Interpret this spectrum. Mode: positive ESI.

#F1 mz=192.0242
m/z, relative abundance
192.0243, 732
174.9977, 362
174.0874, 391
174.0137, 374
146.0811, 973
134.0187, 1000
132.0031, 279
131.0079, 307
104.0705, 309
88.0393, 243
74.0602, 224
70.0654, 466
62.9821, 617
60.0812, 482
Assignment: Precursor loses NH3 to 174.9977, H2O to 174.0137, C2H4O2 to 132.0031, C5H7NO3 to 62.9821. No formula scored well. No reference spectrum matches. Observed at 18 s.

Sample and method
Source given for the study: environmental samples
Instrument: Q Exactive
Preparation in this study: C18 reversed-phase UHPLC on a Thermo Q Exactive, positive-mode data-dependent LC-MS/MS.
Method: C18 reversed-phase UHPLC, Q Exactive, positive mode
Data set: EMP 500 Metabolomics
MassIVE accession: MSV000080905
